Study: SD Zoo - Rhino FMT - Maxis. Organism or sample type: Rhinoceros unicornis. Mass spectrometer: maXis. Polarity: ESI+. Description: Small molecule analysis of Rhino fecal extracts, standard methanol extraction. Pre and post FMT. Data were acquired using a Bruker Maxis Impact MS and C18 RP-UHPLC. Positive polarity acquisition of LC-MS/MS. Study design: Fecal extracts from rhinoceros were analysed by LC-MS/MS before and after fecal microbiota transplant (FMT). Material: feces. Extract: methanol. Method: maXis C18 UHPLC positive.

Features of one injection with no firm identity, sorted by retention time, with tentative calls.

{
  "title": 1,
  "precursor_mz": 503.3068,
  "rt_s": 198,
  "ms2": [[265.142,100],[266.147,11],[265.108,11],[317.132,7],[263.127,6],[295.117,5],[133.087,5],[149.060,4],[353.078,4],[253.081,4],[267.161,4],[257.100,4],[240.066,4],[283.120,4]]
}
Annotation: Ion formula probably C22H47O12+. This ion alone may not settle the call.

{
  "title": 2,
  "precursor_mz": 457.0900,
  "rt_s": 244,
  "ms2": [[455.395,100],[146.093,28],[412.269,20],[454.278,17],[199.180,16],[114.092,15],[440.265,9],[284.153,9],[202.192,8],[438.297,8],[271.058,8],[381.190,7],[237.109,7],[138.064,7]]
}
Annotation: The ion is C24H18NaO8+. This ion alone may not settle the call. Much of the strong signal is not assigned to this ion.

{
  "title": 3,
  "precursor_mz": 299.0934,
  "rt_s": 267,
  "ms2": [[239.071,100,"C15H11O3+ (loss of C2H4O2)"],[107.049,23,"C7H7O+ (loss of C10H8O4)"],[133.066,19,"C9H9O+ (loss of C8H6O4)"],[145.063,10],[81.071,8,"C6H9+"],[109.063,8],[240.076,7],[254.094,7],[283.107,6],[253.083,6],[107.088,6],[211.069,6],[245.072,5]]
}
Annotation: Likely formula C17H14O5 ([M+H]+, ion C17H15O5+). Estimated probability 0.77.

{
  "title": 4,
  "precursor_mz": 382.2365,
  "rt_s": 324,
  "ms2": [[210.223,100,"C14H28N+ (loss of C3H9O6P)"],[228.232,24],[211.225,16],[123.041,10],[382.234,10,"precursor"],[308.201,6,"C14H31NO4P+ (loss of C3H6O2)"],[255.117,6],[157.021,5],[151.078,5],[155.012,5,"C3H8O5P+"],[137.060,5,"C8H9O2+"],[209.078,4],[98.986,4],[179.072,4]]
}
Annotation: Ion formula probably C17H37NO6P+. Estimated probability 0.66.

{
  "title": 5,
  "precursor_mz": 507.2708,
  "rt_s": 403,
  "ms2": [[195.004,100,"C3H9NaO6P+"],[313.275,58,"C19H37O3+ (loss of C3H8NaO6P)"],[507.270,55,"precursor"],[176.993,39,"C3H7NaO5P+"],[314.279,27],[415.226,11],[269.042,10],[433.232,10],[505.290,9],[504.273,7],[416.233,6],[139.009,6],[149.097,6,"C10H13O+"],[199.094,6]]
}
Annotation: Likely the lipid LPG 16:0 (C22H45O9P, [M+Na]+). Estimated probability 0.80.
